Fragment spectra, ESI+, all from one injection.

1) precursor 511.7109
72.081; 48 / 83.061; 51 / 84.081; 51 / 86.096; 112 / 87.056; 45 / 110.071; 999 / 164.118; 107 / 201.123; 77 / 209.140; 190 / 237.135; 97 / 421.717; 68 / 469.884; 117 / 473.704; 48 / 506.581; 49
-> Small ions: 164.118 C9H14N3+, 110.071 C5H8N3+, 86.096 C5H12N+, 84.081 C5H10N+, 83.061 C4H7N2+. The spectrum may be mixed. RT 5.6 min. Collision energy 32.

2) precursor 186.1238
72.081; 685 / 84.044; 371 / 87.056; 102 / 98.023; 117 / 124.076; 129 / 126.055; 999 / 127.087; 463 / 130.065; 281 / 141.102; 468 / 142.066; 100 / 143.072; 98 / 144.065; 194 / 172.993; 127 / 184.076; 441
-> Tentative formulas, best first: C8H16N3O2+, score 0.78. If right, neutral C8H15N3O2, [M+H]+. If C8H16N3O2+: main product ions: 141.102 C7H13N2O+, 127.087 C6H11N2O+, 126.055 C6H8NO2+, 124.076 C7H10NO+, 98.023 C4H4NO2+, 87.056 C3H7N2O+, 84.044 C4H6NO+, 72.081 C4H10N+. Mass differences fit CH3NO to 141.102. RT 5.6 min. Collision energy 32.

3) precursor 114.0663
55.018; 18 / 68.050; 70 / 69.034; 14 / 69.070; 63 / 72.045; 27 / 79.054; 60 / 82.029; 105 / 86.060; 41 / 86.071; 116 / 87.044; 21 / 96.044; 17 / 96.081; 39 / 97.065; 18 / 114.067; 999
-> Likely Creatinine, CN1CC(=O)NC1=N or a close isomer (C4H7N3O, [M+H]+). RT 5.6 min. Collision energy 32.

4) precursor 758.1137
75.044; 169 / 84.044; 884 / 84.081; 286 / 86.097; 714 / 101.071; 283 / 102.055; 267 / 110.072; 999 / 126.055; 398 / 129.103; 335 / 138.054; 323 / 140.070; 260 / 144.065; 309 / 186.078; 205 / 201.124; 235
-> Small ions: 144.065 C6H10NO3+, 129.103 C6H13N2O+, 126.055 C6H8NO2+, 110.072 C5H8N3+, 102.055 C4H8NO2+, 101.071 C4H9N2O+, 86.097 C5H12N+, 84.081 C5H10N+, 84.044 C4H6NO+, 75.044 C3H7O2+. The spectrum may be mixed. RT 5.6 min. Collision energy 32.

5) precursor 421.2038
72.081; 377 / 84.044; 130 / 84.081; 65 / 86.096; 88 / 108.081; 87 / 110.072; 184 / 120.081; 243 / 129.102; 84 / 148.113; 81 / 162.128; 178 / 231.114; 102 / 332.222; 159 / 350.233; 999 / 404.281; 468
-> Small ions: 162.128 C11H16N+, 148.113 C10H14N+, 129.102 C6H13N2O+, 120.081 C8H10N+, 110.072 C5H8N3+, 108.081 C7H10N+, 86.096 C5H12N+, 84.081 C5H10N+, 84.044 C4H6NO+, 72.081 C4H10N+. The spectrum may be mixed. RT 5.6 min. Collision energy 32.

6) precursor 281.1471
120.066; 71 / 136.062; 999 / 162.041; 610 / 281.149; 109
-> Small ions: 162.041 C6H4N5O+, 136.062 C5H6N5+, 120.066 C4H10NO3+. RT 5.7 min. Collision energy 32.

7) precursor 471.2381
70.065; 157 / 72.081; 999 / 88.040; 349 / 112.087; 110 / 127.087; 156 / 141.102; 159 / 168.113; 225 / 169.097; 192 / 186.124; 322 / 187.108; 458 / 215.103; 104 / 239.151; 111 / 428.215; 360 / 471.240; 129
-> Small ions: 168.113 C8H14N3O+, 141.102 C7H13N2O+, 127.087 C6H11N2O+, 112.087 C5H10N3+, 88.040 C3H6NO2+, 72.081 C4H10N+, 70.065 C4H8N+. The spectrum may be mixed. RT 5.7 min. Collision energy 32.

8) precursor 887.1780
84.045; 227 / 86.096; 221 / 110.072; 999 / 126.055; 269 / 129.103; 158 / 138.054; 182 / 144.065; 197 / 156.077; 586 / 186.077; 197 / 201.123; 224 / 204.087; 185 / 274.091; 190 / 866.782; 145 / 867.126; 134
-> Small ions: 156.077 C6H10N3O2+, 129.103 C6H13N2O+, 126.055 C6H8NO2+, 110.072 C5H8N3+, 86.096 C5H12N+, 84.045 C4H6NO+. RT 5.7 min. Collision energy 32.

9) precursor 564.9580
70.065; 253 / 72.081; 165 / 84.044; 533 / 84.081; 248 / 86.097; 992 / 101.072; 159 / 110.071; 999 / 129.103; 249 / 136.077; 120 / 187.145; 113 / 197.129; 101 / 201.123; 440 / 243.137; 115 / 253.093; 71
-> Small ions: 129.103 C6H13N2O+, 110.071 C5H8N3+, 101.072 C4H9N2O+, 86.097 C5H12N+, 84.081 C5H10N+, 84.044 C4H6NO+, 72.081 C4H10N+, 70.065 C4H8N+. The spectrum may be mixed. RT 5.8 min. Collision energy 32.

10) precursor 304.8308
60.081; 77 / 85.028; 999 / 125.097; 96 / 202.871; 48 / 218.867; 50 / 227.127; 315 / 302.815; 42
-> Small ions: 85.028 C4H5O2+, 60.081 C3H10N+. The spectrum may be mixed. RT 5.8 min. Collision energy 32.

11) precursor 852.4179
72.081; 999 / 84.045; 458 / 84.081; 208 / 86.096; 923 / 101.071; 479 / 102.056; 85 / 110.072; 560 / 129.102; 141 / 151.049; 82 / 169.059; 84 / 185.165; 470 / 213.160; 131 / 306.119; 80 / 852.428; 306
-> Ion C34H59N11NaO13+, likely [M+Na]+ of C34H59N11O13; structure open. This ion alone may not settle the call. Confidence 0.85. The spectrum may be mixed. RT 5.8 min. Collision energy 32.
Assigned peaks: 852.428 = C34H59N11NaO13+ precursor; 213.160 = C11H21N2O2+; 185.165 = C10H21N2O+; 129.102 = C6H13N2O+; 110.072 = C5H8N3+; 102.056 = C4H8NO2+; 101.071 = C4H9N2O+; 86.096 = C5H12N+; 84.081 = C5H10N+; 84.045 = C4H6NO+; 72.081 = C4H10N+

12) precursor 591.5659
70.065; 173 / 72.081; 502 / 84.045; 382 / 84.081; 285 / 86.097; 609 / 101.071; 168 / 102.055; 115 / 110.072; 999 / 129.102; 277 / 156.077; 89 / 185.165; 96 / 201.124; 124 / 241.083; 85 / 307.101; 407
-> Small ions: 156.077 C6H10N3O2+, 129.102 C6H13N2O+, 110.072 C5H8N3+, 102.055 C4H8NO2+, 101.071 C4H9N2O+, 86.097 C5H12N+, 84.081 C5H10N+, 84.045 C4H6NO+, 72.081 C4H10N+, 70.065 C4H8N+. RT 5.8 min. Collision energy 32.

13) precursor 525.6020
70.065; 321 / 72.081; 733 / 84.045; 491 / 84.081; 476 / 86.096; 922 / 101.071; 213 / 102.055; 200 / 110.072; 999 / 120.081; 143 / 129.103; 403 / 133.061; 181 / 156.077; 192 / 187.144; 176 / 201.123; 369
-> Small ions: 129.103 C6H13N2O+, 120.081 C8H10N+, 110.072 C5H8N3+, 102.055 C4H8NO2+, 101.071 C4H9N2O+, 86.096 C5H12N+, 84.081 C5H10N+, 84.045 C4H6NO+, 72.081 C4H10N+, 70.065 C4H8N+. The spectrum may be mixed. RT 5.8 min. Collision energy 32.

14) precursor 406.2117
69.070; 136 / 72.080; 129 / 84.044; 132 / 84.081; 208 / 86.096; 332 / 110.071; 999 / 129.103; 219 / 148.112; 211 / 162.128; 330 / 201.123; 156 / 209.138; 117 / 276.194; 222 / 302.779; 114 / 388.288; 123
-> Small ions: 162.128 C11H16N+, 148.112 C10H14N+, 110.071 C5H8N3+, 86.096 C5H12N+, 84.081 C5H10N+, 84.044 C4H6NO+, 72.080 C4H10N+, 69.070 C5H9+. RT 5.8 min. Collision energy 32.

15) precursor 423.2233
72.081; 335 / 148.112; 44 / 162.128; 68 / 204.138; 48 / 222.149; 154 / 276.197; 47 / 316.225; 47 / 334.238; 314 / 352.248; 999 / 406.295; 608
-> Composition C20H31N4O6+; not identified further. A better scan would help confirm this. The spectrum may be mixed. RT 5.8 min. Collision energy 32.

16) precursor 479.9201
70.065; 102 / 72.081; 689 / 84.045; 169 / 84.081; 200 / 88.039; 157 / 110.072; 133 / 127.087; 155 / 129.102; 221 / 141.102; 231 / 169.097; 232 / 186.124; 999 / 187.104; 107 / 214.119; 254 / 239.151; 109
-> Small ions: 169.097 C8H13N2O2+, 141.102 C7H13N2O+, 129.102 C6H13N2O+, 88.039 C3H6NO2+, 84.081 C5H10N+, 84.045 C4H6NO+, 72.081 C4H10N+, 70.065 C4H8N+. The spectrum may be mixed. RT 5.8 min. Collision energy 32.

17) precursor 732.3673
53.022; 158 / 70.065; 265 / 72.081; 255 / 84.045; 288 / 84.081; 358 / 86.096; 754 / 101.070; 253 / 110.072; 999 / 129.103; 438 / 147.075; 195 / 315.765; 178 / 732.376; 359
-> Small ions: 129.103 C6H13N2O+, 110.072 C5H8N3+, 86.096 C5H12N+, 84.081 C5H10N+, 84.045 C4H6NO+, 72.081 C4H10N+, 70.065 C4H8N+. The spectrum may be mixed. RT 5.8 min. Collision energy 32.

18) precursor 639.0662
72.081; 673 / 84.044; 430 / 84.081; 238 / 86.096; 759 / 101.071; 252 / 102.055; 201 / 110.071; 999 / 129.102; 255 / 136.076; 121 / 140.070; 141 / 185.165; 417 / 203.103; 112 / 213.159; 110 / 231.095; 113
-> Tentative formulas, best first: C16H24N4O21P+, score 0.11. Small ions: 140.070 C7H10NO2+, 136.076 C8H10NO+, 129.102 C6H13N2O+, 110.071 C5H8N3+, 102.055 C4H8NO2+, 101.071 C4H9N2O+, 86.096 C5H12N+, 84.081 C5H10N+, 84.044 C4H6NO+, 72.081 C4H10N+. RT 5.8 min. Collision energy 32.

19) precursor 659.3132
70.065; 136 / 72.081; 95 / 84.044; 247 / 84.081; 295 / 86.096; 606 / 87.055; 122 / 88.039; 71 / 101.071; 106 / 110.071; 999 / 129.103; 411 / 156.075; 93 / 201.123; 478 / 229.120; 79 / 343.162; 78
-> Tentative formulas, best first: C29H47N4O13+, score 0.32. Small ions: 129.103 C6H13N2O+, 110.071 C5H8N3+, 101.071 C4H9N2O+, 88.039 C3H6NO2+, 87.055 C3H7N2O+, 86.096 C5H12N+, 84.081 C5H10N+, 84.044 C4H6NO+, 72.081 C4H10N+, 70.065 C4H8N+. The spectrum may be mixed. RT 5.8 min. Collision energy 32.

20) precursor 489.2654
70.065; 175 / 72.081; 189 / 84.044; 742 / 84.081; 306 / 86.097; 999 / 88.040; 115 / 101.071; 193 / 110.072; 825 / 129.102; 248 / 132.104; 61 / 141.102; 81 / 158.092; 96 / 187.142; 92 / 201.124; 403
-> Small ions: 158.092 C6H12N3O2+, 110.072 C5H8N3+, 101.071 C4H9N2O+, 88.040 C3H6NO2+, 86.097 C5H12N+, 84.081 C5H10N+, 84.044 C4H6NO+, 72.081 C4H10N+, 70.065 C4H8N+. The spectrum may be mixed. RT 5.9 min. Collision energy 32.

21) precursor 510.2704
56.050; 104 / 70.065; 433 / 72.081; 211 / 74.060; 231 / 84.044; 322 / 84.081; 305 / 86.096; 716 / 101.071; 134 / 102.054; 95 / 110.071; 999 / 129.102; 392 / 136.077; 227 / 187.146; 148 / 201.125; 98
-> Small ions: 129.102 C6H13N2O+, 110.071 C5H8N3+, 101.071 C4H9N2O+, 86.096 C5H12N+, 84.081 C5H10N+, 84.044 C4H6NO+, 74.060 C3H8NO+, 72.081 C4H10N+, 70.065 C4H8N+, 56.050 C3H6N+. The spectrum may be mixed. RT 5.9 min. Collision energy 32.

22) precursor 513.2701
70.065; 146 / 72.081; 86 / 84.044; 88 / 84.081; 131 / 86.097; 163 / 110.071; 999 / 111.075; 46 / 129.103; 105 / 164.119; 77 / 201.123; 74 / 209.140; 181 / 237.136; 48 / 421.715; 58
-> Small ions: 164.119 C9H14N3+, 110.071 C5H8N3+, 86.097 C5H12N+, 84.081 C5H10N+, 84.044 C4H6NO+, 72.081 C4H10N+, 70.065 C4H8N+. The spectrum may be mixed. RT 5.9 min. Collision energy 32.

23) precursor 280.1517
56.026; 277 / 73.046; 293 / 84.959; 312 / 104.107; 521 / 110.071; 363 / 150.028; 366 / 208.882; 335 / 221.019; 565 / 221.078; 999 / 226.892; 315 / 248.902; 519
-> Composition C13H23NNaO4+; not identified further. This ion alone may not settle the call. RT 5.9 min. Collision energy 32.

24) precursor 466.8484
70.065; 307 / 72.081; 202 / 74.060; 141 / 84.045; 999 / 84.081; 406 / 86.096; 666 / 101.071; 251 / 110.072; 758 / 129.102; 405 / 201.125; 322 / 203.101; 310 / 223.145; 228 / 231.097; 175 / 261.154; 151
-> Small ions: 110.072 C5H8N3+, 101.071 C4H9N2O+, 86.096 C5H12N+, 84.081 C5H10N+, 84.045 C4H6NO+, 74.060 C3H8NO+, 72.081 C4H10N+, 70.065 C4H8N+. The spectrum may be mixed. RT 5.9 min. Collision energy 32.

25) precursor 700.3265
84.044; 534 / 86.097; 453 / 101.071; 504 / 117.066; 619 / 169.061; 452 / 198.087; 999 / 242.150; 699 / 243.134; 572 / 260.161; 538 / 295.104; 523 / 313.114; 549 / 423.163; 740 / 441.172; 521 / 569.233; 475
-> Tentative formulas, best first: C28H46N9O12+, score 0.11. Small ions: 169.061 C7H9N2O3+, 117.066 C4H9N2O2+, 101.071 C4H9N2O+, 86.097 C5H12N+, 84.044 C4H6NO+. RT 5.9 min. Collision energy 32.

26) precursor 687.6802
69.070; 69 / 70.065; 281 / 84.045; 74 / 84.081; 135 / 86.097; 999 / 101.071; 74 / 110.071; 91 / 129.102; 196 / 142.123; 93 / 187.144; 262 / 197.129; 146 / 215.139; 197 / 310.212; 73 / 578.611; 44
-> Small ions: 142.123 C8H16NO+, 129.102 C6H13N2O+, 110.071 C5H8N3+, 101.071 C4H9N2O+, 86.097 C5H12N+, 84.081 C5H10N+, 84.045 C4H6NO+, 70.065 C4H8N+, 69.070 C5H9+. RT 5.9 min. Collision energy 32.

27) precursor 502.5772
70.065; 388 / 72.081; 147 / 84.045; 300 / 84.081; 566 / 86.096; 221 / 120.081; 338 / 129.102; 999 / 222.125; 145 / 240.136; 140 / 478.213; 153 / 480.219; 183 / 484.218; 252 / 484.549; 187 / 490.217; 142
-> Small ions: 129.102 C6H13N2O+, 120.081 C8H10N+, 86.096 C5H12N+, 84.081 C5H10N+, 84.045 C4H6NO+, 72.081 C4H10N+, 70.065 C4H8N+. The spectrum may be mixed. RT 5.9 min. Collision energy 32.

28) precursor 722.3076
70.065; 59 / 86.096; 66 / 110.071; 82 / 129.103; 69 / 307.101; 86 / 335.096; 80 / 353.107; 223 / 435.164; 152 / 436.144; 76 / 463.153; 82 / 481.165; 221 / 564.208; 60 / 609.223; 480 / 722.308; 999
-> Small ions: 129.103 C6H13N2O+, 110.071 C5H8N3+, 86.096 C5H12N+, 70.065 C4H8N+. RT 5.9 min. Collision energy 32.

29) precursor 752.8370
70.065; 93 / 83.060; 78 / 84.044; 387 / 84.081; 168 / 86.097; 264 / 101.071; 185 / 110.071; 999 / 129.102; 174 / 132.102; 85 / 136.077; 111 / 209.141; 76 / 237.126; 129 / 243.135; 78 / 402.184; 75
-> Small ions: 132.102 C6H14NO2+, 110.071 C5H8N3+, 101.071 C4H9N2O+, 86.097 C5H12N+, 84.081 C5H10N+, 84.044 C4H6NO+, 83.060 C4H7N2+, 70.065 C4H8N+. The spectrum may be mixed. RT 5.9 min. Collision energy 32.

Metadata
Source: Homo sapiens
Mass spectrometer: Thermo Q Exactive HF-X Orbitrap
Sample: material: seminal plasma; clinical group: normal semen quality; birth outcome: Not-live birth; seminal quality: NSQ; chromatography: Reversed phase; Acquity UPLC HSS T3 C18 (100 x 2.1mm, 1.8um)
Project: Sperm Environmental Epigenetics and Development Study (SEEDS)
